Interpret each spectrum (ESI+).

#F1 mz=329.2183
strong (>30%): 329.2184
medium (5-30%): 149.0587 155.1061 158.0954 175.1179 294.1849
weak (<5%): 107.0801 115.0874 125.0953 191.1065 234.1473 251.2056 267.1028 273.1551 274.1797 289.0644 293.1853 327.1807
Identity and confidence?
Likely formula C15H28N4O4 ([M+H]+, ion C15H29N4O4+). RT 2.7 min.
Peaks:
  107.0801 C3H11N2O2+
  115.0874 C5H11N2O+
  125.0953 C8H13O+
  149.0587 C9H9O2+
  155.1061 C9H15O2+
  158.0954 C11H12N+
  175.1179 C6H15N4O2+
  191.1065 C12H15O2+
  234.1473 C14H20NO2+ (CH9N3O2 lost)
  273.1551 C11H21N4O4+ (C4H8 lost)
  329.2184 C15H29N4O4+ (precursor)
Chance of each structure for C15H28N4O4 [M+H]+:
  0.07 CCCCCC(=O)CCC(=O)NC(CCCNC(=N)N)C(=O)O (in silico)
  0.04 CCCCC(=O)CCCC(=O)NC(CCCNC(=N)N)C(=O)O (in silico)
  0.89 other

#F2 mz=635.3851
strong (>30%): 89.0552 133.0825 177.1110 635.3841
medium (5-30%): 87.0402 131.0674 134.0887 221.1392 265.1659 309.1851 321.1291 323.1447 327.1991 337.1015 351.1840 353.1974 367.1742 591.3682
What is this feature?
Tentative composition C28H59O15+. RT 2.7 min.

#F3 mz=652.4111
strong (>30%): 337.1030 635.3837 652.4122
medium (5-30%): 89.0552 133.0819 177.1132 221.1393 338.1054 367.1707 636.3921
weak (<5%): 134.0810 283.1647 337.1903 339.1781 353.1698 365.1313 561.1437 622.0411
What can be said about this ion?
Composition C28H62NO15+; not identified further. RT 2.7 min.

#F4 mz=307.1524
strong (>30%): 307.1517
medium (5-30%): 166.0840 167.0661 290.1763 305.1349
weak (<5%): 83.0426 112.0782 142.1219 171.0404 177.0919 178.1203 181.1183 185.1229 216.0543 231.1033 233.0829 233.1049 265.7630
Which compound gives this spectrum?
Tentative composition C17H23O5+. This scan alone may not settle the call. RT 2.7 min.

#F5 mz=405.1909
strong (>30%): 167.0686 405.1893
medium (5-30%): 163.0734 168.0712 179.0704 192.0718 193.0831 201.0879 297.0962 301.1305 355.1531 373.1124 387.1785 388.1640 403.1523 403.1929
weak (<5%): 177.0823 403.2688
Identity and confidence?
Likely formula C22H28O7 ([M+H]+, ion C22H29O7+). RT 2.7 min.
Peaks:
  163.0734 C10H11O2+
  167.0686 C9H11O3+
  179.0704 C10H11O3+
  193.0831 C11H13O3+
  297.0962 C14H17O7+
  355.1531 C21H23O5+ (CH6O2 lost)
  387.1785 C22H27O6+ (H2O lost)
  405.1893 C22H29O7+ (precursor)
Chance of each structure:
  0.14 COc1cc(CCC(=O)CC(O)CCc2cc(OC)c(O)c(OC)c2)ccc1O as [M+H]+
  0.07 5,5'-Dimethoxysecoisolariciresinol, COc1cc(CC(CO)C(CO)Cc2cc(OC)c(O)c(OC)c2)cc(OC)c1O as [M+H-H2O]+
  0.79 other

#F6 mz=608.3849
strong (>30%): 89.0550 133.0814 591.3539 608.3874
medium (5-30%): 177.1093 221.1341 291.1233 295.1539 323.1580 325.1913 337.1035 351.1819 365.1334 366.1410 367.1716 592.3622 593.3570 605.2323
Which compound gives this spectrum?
Composition C26H58NO14+; not identified further. This scan alone may not settle the call. RT 2.7 min.

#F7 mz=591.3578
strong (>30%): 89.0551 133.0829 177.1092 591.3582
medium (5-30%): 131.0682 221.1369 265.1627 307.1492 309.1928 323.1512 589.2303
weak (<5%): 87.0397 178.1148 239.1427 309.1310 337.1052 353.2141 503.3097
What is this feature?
Composition C26H55O14+; not identified further. This scan alone may not settle the call. Much of the strong signal is not assigned to this ion. RT 2.7 min.

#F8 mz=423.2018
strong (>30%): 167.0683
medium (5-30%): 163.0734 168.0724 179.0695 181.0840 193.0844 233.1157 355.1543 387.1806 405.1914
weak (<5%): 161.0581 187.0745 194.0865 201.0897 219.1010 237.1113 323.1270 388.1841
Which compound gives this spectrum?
Tentatively 5,5'-Dimethoxysecoisolariciresinol, COc1cc(CC(CO)C(CO)Cc2cc(OC)c(O)c(OC)c2)cc(OC)c1O (C22H30O8, [M+H]+). Class: Dibenzylbutane lignans. RT 2.7 min.
Peaks:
  161.0581 C10H9O2+
  163.0734 C10H11O2+
  167.0683 C9H11O3+
  179.0695 C10H11O3+
  181.0840 C10H13O3+
  193.0844 C11H13O3+
  233.1157 C14H17O3+
  237.1113 C13H17O4+
  323.1270 C20H19O4+
  355.1543 C21H23O5+ (CH8O3 lost)
  387.1806 C22H27O6+ (2 H2O lost)
  405.1914 C22H29O7+ (H2O lost)
Chance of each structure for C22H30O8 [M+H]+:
  0.58 5,5'-Dimethoxysecoisolariciresinol, COc1cc(CC(CO)C(CO)Cc2cc(OC)c(O)c(OC)c2)cc(OC)c1O
  0.42 other

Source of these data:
Sample origin: Homo sapiens
Instrument: maXis
This injection: material: skin; clinical group: healthy
Data set: DrugMetabolism
Tags: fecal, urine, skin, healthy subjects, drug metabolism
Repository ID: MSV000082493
